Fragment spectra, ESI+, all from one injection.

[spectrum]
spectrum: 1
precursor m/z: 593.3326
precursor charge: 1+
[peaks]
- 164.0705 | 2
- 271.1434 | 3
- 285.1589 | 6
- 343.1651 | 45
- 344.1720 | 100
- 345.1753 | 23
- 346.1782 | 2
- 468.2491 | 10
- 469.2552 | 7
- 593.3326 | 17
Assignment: Ion C33H45N4O6+, likely [M+H]+ of C33H44N4O6; structure open. tR 3.3 min.
Ranked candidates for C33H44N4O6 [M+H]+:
  CCC1=C(C)C(Cc2[nH]c(C=C3N=C(CC4NC(=O)C(C)C4CC)C(C)=C3CCC(=O)O)c(CCC(=O)O)c2C)NC1=O (in silico): 0.16
  other: 0.84
Annotated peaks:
  285.1589 C17H21N2O2+
  343.1651 C19H23N2O4+
  344.1720 C19H24N2O4+•
  468.2491 C26H34N3O5+ loss of C7H11NO
  593.3326 C33H45N4O6+ precursor

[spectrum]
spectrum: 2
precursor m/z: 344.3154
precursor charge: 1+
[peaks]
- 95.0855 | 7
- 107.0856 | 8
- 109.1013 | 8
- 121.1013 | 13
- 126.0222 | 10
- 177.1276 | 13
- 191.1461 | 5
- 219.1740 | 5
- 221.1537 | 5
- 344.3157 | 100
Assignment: Fragments with one fitting formula: 121.1013 C9H13+, 109.1013 C8H13+, 107.0856 C8H11+, 95.0855 C7H11+. tR 3.3 min.

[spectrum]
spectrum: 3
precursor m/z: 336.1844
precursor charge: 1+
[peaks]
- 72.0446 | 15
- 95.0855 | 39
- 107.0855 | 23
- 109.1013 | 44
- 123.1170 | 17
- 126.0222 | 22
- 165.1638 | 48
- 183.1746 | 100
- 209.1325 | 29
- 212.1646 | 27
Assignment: Fragments with one fitting formula: 165.1638 C12H21+, 123.1170 C9H15+, 109.1013 C8H13+, 107.0855 C8H11+, 95.0855 C7H11+, 72.0446 C3H6NO+. tR 3.2 min.

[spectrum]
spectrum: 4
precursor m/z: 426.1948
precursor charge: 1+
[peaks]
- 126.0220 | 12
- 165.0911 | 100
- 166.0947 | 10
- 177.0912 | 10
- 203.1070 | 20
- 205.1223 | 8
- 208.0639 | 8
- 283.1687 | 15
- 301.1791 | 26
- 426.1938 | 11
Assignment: Ion C21H32NO6S+, likely [M+H]+ of C21H31NO6S; structure open. tR 3.4 min.
Annotated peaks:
  126.0220 C2H8NO3S+
  165.0911 C10H13O2+
  177.0912 C11H13O2+
  203.1070 C13H15O2+
  205.1223 C13H17O2+
  208.0639 C7H14NO4S+
  283.1687 C19H23O2+ loss of C2H9NO4S
  301.1791 C19H25O3+ loss of C2H7NO3S
  426.1938 C21H32NO6S+ precursor

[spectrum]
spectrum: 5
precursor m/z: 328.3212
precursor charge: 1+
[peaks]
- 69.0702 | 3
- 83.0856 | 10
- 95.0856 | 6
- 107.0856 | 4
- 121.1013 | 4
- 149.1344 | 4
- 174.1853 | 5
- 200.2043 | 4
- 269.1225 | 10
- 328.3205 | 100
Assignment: Fragments with one fitting formula: 174.1853 C10H24NO+, 121.1013 C9H13+, 107.0856 C8H11+, 95.0856 C7H11+, 83.0856 C6H11+, 69.0702 C5H9+. tR 3.3 min.

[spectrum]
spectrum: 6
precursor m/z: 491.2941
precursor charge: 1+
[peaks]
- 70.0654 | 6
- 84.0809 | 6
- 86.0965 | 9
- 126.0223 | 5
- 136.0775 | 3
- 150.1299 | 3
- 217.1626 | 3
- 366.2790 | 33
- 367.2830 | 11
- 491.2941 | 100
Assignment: Fragments with one fitting formula: 86.0965 C5H12N+, 84.0809 C5H10N+, 70.0654 C4H8N+. tR 3.3 min.

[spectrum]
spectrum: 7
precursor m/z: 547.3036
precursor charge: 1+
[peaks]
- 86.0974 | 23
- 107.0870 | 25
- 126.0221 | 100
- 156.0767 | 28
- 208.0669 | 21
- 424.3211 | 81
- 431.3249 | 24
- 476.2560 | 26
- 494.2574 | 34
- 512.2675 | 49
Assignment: Tentative composition C26H47N2O8S+. tR 3.4 min.
Ranked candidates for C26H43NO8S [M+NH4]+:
  CC(CCC(=O)NCCS(=O)(=O)O)C1CCC2C3C(O)C(O)C4CC(=O)CCC4(C)C3CC(O)C12C: 0.15
  other: 0.85
Annotated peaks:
  126.0221 C2H8NO3S+
  208.0669 C10H12N2OS+•
  476.2560 C22H40N2O7S+•
  494.2574 C26H40NO6S+ loss of 2 H2O + NH3
  512.2675 C26H42NO7S+ loss of H2O + NH3

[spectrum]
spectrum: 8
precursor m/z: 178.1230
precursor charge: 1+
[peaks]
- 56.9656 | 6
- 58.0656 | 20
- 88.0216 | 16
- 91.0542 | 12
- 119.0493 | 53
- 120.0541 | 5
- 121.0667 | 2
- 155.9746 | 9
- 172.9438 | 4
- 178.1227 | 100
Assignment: Ion C11H16NO+, likely [M+H]+ of C11H15NO; structure open. A better scan would help confirm this. tR 3.4 min.
Annotated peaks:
  58.0656 C3H8N+ loss of C8H8O
  91.0542 C7H7+ loss of C4H9NO
  119.0493 C8H7O+ loss of C3H9N
  178.1227 C11H16NO+ precursor

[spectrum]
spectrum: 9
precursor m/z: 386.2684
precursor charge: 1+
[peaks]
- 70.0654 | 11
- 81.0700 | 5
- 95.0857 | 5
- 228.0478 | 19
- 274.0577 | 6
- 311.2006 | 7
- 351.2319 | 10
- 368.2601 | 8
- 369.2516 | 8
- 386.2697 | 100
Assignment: Tentative composition C24H36NO3+. A better scan would help confirm this. tR 3.4 min.

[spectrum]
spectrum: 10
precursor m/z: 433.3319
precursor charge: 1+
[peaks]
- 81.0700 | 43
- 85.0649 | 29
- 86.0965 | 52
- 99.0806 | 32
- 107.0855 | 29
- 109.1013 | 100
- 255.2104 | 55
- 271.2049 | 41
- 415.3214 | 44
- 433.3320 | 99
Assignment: Neutral losses: H2O to 415.3214. Fragments with one fitting formula: 109.1013 C8H13+, 107.0855 C8H11+, 86.0965 C5H12N+, 81.0700 C6H9+. tR 3.2 min.

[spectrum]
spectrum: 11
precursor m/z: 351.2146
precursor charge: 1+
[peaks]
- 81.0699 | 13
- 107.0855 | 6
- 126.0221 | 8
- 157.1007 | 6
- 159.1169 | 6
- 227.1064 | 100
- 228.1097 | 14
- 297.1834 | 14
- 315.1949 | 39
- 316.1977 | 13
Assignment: Tentative composition C20H31O5+. A better scan would help confirm this. Some main peaks are unassigned, so the spectrum may be mixed. tR 3.2 min.

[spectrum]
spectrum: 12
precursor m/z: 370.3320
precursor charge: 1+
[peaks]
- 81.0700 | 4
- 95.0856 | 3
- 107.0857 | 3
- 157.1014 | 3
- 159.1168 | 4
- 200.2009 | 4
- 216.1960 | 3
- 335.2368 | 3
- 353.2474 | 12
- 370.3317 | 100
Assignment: Ion formula C22H44NO3+; adduct and structure open. A better scan would help confirm this. tR 3.4 min.
Annotated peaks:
  81.0700 C6H9+
  95.0856 C7H11+
  107.0857 C8H11+
  157.1014 C12H13+
  159.1168 C12H15+
  200.2009 C12H26NO+ loss of C10H18O2
  216.1960 C12H26NO2+ loss of C10H18O
  370.3317 C22H44NO3+ precursor

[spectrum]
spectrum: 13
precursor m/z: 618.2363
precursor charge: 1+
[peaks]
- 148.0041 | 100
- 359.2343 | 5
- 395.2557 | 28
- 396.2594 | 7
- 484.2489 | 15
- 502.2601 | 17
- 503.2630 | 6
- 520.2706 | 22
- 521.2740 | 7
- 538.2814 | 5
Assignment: [M+Na]+ of C26H45NO10S2; a weak lead is 3-Sulfocholyltaurine, CC(CCC(=O)NCCS(=O)(=O)O)C1CCC2C3C(O)CC4CC(OS(=O)(=O)O)CCC4(C)C3CC(O)C12C or something close to it. tR 3.3 min.
Ranked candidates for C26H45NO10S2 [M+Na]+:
  3-Sulfocholyltaurine, CC(CCC(=O)NCCS(=O)(=O)O)C1CCC2C3C(O)CC4CC(OS(=O)(=O)O)CCC4(C)C3CC(O)C12C: 0.14
  CC(CCC(=O)NCCS(=O)(=O)O)C1CCC2C3C(OS(=O)(=O)O)CC4CC(O)CCC4(C)C3CC(O)C12C: 0.09
  CC(CCC(=O)NCCS(=O)(=O)O)C1CCC2C3C(OS(=O)(=O)O)C(O)C4CC(O)CCC4(C)C3CCC12C: 0.07
  other: 0.70
Annotated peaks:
  148.0041 C2H7NNaO3S+
  520.2706 C26H43NNaO6S+ loss of H2O4S
  538.2814 C26H45NNaO7S+ loss of SO3

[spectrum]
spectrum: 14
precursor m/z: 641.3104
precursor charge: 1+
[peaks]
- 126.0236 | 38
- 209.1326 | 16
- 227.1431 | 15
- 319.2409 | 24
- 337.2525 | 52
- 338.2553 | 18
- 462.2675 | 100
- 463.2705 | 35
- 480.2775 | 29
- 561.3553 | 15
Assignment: Neutral losses: SO3 to 561.3553. tR 3.2 min.

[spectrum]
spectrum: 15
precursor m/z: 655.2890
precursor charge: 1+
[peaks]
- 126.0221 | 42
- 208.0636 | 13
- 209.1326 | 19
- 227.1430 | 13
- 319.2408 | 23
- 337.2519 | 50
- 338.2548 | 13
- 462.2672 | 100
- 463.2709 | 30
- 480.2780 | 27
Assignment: Ion C28H51N2O11S2+, likely [M+NH4]+ of C28H47NO11S2; structure open. tR 3.2 min.
Annotated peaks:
  126.0221 C2H8NO3S+
  208.0636 C7H14NO4S+
  227.1430 C16H19O+

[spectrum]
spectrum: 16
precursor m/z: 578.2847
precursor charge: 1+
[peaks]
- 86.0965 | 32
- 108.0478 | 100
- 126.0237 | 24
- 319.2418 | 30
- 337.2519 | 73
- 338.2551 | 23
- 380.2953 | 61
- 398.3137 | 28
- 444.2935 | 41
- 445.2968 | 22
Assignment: Tentative composition C27H48NO8S2+. tR 3.4 min.
Annotated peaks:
  86.0965 C5H12N+
  108.0478 C3H10NOS+
  319.2418 C24H31+
  337.2519 C24H33O+
  380.2953 C26H38NO+ loss of CH10O7S2
  444.2935 C23H42NO7+ loss of C4H6OS2
  445.2968 C24H45O5S+ loss of C3H3NO3S

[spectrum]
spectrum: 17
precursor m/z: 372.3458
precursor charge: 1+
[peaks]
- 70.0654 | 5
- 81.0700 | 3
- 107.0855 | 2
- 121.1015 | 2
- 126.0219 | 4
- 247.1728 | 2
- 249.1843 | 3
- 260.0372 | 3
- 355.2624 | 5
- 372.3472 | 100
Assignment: Tentative composition C22H46NO3+. A better scan would help confirm this. tR 3.3 min.

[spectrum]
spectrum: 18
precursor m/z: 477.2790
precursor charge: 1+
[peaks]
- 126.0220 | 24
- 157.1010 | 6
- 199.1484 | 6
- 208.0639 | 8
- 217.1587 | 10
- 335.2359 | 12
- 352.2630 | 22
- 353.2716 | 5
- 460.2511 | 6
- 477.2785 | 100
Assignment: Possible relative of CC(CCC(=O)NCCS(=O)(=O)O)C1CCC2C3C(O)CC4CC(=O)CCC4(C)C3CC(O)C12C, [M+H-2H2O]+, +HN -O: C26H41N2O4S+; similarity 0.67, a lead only. Tentative formulas, best first: C26H41N2O4S+ (93% of fragment height). Neutral losses: NH3 to 460.2511. Fragments with one fitting formula: 157.1010 C12H13+. tR 3.2 min.

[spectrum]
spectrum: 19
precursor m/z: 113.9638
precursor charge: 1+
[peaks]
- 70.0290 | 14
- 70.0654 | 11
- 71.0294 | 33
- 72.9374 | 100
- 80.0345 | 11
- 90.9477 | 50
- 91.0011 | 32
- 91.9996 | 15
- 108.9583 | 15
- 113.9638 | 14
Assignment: Reads as iron adduct ion (FeC2H4NO+). tR 3.4 min.

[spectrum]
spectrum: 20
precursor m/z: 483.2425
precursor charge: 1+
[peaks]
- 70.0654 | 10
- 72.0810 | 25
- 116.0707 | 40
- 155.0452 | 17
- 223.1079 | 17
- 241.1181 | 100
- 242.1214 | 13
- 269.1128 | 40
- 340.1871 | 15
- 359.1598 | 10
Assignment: Fragments with one fitting formula: 155.0452 C6H7N2O3+, 116.0707 C5H10NO2+, 72.0810 C4H10N+, 70.0654 C4H8N+. tR 3.3 min.

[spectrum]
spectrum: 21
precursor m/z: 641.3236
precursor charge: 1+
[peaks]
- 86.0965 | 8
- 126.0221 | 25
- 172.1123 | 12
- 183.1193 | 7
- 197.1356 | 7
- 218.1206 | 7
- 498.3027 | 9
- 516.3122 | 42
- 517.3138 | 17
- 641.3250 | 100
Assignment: Fragments with one fitting formula: 172.1123 C12H14N+, 86.0965 C5H12N+. tR 3.5 min.

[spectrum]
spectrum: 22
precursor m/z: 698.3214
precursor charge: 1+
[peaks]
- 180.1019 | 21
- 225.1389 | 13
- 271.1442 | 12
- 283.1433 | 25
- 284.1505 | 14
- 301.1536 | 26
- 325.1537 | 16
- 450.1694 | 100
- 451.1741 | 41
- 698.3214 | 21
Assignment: Ion C35H48N5O8S+, likely [M+H]+ of C35H47N5O8S; structure open. tR 3.2 min.
Annotated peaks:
  180.1019 C10H14NO2+
  450.1694 C21H28N3O6S+
  698.3214 C35H48N5O8S+ precursor

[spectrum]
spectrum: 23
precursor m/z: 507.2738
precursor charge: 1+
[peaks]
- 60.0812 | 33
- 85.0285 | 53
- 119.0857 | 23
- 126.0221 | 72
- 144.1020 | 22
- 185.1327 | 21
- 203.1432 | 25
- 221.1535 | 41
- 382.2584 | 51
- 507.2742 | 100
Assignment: Ion C23H43N2O8S+, likely [M+H]+ of C23H42N2O8S; structure open. tR 3.2 min.
Ranked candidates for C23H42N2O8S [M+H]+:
  C[N+](C)(C)CC(CC(=O)[O-])OC(=O)CCCCCCCC=CCCCC(=O)NCCS(=O)(=O)O (in silico): 0.11
  other: 0.89
Annotated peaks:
  60.0812 C3H10N+
  85.0285 C4H5O2+
  119.0857 C9H11+
  126.0221 C2H8NO3S+
  144.1020 C7H14NO2+
  185.1327 C14H17+
  203.1432 C14H19O+
  221.1535 C14H21O2+
  382.2584 C21H36NO5+ loss of C2H7NO3S
  507.2742 C23H43N2O8S+ precursor

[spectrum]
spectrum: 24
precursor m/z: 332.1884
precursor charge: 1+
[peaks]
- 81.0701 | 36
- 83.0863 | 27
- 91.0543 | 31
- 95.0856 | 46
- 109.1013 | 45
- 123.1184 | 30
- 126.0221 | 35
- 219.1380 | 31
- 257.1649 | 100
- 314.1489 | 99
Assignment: Tentative composition C16H30NO4S+. A better scan would help confirm this. tR 3.4 min.
Annotated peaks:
  81.0701 C6H9+
  83.0863 C6H11+
  91.0543 C7H7+
  95.0856 C7H11+
  109.1013 C8H13+
  219.1380 C14H19O2+ loss of C2H11NO2S

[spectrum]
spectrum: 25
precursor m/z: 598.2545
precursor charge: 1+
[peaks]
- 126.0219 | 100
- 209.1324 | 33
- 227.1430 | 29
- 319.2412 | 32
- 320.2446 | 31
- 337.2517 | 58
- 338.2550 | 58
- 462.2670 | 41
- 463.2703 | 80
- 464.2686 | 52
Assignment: Unassigned. tR 3.2 min.

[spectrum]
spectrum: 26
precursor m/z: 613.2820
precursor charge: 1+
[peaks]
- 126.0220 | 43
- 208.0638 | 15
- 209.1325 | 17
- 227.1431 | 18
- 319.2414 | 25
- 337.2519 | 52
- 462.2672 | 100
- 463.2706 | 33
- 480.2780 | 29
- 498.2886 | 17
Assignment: [M+NH4]+ of C26H45NO10S2; a weak lead is 3-Sulfocholyltaurine, CC(CCC(=O)NCCS(=O)(=O)O)C1CCC2C3C(O)CC4CC(OS(=O)(=O)O)CCC4(C)C3CC(O)C12C or something close to it. tR 3.3 min.
Ranked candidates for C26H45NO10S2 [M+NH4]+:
  3-Sulfocholyltaurine, CC(CCC(=O)NCCS(=O)(=O)O)C1CCC2C3C(O)CC4CC(OS(=O)(=O)O)CCC4(C)C3CC(O)C12C: 0.28
  CC(CCC(=O)NCCS(=O)(=O)O)C1CCC2C3C(OS(=O)(=O)O)CC4CC(O)CCC4(C)C3CC(O)C12C: 0.14
  CC(CCC(=O)NCCS(=O)(=O)O)C1CCC2C3C(O)CC4CC(O)CCC4(C)C3CC(OS(=O)(=O)O)C12C (in silico): 0.03
  other: 0.55
Annotated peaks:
  126.0220 C2H8NO3S+
  208.0638 C7H14NO4S+
  227.1431 C16H19O+
  462.2672 C22H40NO9+ loss of C4H9NOS2
  480.2780 C22H42NO10+ loss of C4H7NS2

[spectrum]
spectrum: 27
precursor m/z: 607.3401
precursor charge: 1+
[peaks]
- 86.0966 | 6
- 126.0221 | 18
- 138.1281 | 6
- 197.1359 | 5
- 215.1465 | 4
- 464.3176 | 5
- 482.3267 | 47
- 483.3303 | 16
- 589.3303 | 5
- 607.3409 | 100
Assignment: Neutral losses: H2O to 589.3303. Fragments with one fitting formula: 138.1281 C9H16N+, 86.0966 C5H12N+. tR 3.4 min.

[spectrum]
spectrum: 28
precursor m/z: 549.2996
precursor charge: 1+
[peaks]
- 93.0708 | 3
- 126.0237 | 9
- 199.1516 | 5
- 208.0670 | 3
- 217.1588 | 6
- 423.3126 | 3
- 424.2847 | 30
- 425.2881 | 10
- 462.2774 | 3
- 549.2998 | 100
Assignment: Tentative formulas, best first: C29H45N2O6S+ (90% of fragment height). Fragments with one fitting formula: 93.0708 C7H9+. tR 3.2 min.

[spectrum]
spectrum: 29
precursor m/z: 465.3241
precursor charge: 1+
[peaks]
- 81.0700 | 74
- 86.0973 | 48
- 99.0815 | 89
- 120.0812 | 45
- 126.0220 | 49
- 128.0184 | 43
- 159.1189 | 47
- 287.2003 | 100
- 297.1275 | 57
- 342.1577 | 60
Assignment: Fragments with one fitting formula: 120.0812 C8H10N+, 86.0973 C5H12N+, 81.0700 C6H9+. tR 3.2 min.

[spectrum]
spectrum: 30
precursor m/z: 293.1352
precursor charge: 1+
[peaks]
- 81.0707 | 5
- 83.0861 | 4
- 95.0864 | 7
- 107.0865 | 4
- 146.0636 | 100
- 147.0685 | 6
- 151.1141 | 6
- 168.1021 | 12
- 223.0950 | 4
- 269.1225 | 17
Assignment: Ion formula C14H22NaO5+; adduct and structure open. A better scan would help confirm this. Some main peaks are unassigned, so the spectrum may be mixed. tR 3.2 min.

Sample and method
Organism or sample type: Mus musculus
MS platform: Q-Exactive
Preparation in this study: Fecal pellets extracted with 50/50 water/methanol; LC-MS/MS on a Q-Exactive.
Latitude and longitude as deposited: 32.84 N, 117.26 W
Dose: 4 weeks
Setting: On counter
Extract: 50/50 water/methanol
Cage: 11
Genotype: LDLR knockout
Material: feces
Treatment: room air control
Medium: high-fat diet
Time: collection 8
Data set: Mouse Fecal Metabolites
MassIVE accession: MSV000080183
